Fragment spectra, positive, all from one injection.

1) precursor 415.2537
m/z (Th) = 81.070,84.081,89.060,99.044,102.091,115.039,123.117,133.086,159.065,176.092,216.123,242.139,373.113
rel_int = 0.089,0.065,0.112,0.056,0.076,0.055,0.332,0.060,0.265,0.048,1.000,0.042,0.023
Ion formula C18H39O10+; adduct and structure open. Much of the strong signal is not assigned to this ion. RT = 1.9 min

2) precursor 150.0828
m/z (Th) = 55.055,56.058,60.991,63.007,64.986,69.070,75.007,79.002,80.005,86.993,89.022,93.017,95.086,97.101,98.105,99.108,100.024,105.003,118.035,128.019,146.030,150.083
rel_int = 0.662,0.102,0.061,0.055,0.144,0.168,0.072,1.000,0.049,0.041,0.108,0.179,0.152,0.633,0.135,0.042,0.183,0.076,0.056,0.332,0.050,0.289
No formula scored well. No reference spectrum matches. RT = 1.9 min

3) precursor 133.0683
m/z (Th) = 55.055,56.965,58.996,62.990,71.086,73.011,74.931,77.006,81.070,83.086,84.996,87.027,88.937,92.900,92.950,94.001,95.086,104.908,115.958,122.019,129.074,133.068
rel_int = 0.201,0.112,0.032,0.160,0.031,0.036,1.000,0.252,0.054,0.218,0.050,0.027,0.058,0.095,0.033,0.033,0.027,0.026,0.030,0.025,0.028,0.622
Mass differences fit C4H8 to 77.006. Best ion formula, uncertain: C6H13OS+. RT = 1.9 min

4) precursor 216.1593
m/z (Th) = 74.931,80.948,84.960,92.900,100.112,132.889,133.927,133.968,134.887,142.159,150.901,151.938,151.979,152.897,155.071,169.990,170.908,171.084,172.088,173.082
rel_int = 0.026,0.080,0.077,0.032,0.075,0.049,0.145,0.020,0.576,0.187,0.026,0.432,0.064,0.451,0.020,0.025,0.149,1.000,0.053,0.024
Mass differences fit C2H2O3 to 142.159. Best ion formula, uncertain: C11H22NO3+. Much of the strong signal is not assigned to this ion. RT = 2.0 min

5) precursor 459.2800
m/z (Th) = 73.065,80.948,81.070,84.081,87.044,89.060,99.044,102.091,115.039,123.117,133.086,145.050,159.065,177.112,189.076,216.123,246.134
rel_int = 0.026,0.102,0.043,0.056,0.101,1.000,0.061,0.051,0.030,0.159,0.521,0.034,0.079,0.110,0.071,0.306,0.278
Likely decaethylene glycol, OCCOCCOCCOCCOCCOCCOCCOCCOCCOCCO (C20H42O11, [M+H]+). Class: Organooxygen compounds. RT = 2.0 min.
Ranked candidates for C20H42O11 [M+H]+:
decaethylene glycol, OCCOCCOCCOCCOCCOCCOCCOCCOCCOCCO (0.76)
other (0.24)

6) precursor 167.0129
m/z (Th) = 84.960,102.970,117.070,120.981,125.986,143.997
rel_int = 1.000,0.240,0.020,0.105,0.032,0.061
Likely calcium adduct ion: CaC5H7N2O2+. RT = 2.0 min

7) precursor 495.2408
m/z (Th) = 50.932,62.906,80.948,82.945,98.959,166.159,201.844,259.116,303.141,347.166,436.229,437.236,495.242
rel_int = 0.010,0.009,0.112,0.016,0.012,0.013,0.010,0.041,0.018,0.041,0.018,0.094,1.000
Best ion formula, uncertain: C20H40NaO12+. A better scan would help confirm this. RT = 2.0 min

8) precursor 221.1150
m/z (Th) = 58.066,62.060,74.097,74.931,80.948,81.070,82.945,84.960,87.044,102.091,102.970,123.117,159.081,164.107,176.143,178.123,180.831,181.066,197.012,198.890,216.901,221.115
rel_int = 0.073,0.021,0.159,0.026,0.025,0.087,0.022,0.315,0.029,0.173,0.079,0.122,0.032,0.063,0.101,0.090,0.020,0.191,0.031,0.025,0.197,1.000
No formula scored well. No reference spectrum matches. RT = 2.0 min

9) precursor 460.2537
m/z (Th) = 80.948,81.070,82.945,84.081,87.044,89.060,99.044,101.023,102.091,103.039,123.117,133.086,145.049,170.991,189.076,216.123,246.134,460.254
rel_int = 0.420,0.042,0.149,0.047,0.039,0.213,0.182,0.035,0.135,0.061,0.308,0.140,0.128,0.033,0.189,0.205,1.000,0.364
Best ion formula, uncertain: C22H38NO9+. A better scan would help confirm this. RT = 2.0 min

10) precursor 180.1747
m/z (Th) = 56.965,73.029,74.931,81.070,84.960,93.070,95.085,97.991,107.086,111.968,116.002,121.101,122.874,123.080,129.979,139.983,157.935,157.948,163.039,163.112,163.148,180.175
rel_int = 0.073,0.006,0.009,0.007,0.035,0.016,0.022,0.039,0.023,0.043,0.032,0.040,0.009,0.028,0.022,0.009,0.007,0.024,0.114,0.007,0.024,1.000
Mass differences fit NH3 to 163.148, C3H9N to 121.101. Ion formula C12H22N+; adduct and structure open. RT = 2.0 min

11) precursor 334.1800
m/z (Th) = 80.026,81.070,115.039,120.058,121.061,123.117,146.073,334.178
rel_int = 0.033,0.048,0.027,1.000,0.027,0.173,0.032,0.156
C16H29ClNO4+; most likely C16H28ClNO4 as [M+H]+. No structure assigned. RT = 2.0 min.
Ranked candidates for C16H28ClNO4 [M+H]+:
CC1(C)CC(OC(=O)CCCC(=O)O)CC(C)(C)N1CCCl (in silico) (0.14)
other (0.86)

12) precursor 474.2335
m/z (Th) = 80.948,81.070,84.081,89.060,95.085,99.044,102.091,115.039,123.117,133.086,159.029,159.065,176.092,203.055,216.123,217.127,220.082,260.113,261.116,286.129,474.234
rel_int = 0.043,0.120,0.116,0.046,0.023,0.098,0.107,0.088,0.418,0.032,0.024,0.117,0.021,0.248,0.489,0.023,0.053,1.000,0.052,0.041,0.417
Best ion formula, uncertain: C22H36NO10+. RT = 2.0 min

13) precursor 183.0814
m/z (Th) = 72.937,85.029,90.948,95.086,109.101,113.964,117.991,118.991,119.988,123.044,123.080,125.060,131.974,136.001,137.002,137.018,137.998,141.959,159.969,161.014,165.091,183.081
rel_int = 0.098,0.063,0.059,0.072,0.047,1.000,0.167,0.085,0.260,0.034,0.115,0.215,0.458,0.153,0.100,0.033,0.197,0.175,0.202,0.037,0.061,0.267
Ion formula C8H16NaOS+; adduct and structure open. This ion alone may not settle the call. Much of the strong signal is not assigned to this ion. RT = 2.0 min

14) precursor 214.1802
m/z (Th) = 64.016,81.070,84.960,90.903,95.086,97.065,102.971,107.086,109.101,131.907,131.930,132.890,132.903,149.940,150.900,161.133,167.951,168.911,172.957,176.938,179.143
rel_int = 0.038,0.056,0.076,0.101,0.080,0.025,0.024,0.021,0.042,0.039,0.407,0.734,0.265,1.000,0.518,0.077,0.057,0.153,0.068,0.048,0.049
C12H24NO2+; most likely C12H20O2 as [M+NH4]+. No structure assigned. Much of the strong signal is not assigned to this ion. RT = 2.0 min

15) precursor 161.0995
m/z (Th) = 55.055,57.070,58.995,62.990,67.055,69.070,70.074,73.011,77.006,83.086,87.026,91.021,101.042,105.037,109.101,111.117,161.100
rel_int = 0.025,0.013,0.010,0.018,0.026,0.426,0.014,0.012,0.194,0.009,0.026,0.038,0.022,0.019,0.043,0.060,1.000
C8H17OS+; most likely C8H16OS as [M+H]+. No structure assigned. RT = 2.1 min.
Ranked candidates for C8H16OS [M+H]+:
1-sulfinyloctane, CCCCCCCC=S=O (0.22)
3-butyl-1-oxido-2,3,4,5-tetrahydrothiophen-1-ium, CCCCC1CC[S+]([O-])C1 (0.04)
2,4,6-trimethylthiane 1-oxide, CC1CC(C)S(=O)C(C)C1 (0.04)
other (0.70)

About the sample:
Source given for the study: environmental samples
Mass spectrometer: Q Exactive
Preparation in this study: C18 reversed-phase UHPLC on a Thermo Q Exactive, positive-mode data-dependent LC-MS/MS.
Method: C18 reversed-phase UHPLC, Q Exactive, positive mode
Dataset: EMP 500 Metabolomics
Tags: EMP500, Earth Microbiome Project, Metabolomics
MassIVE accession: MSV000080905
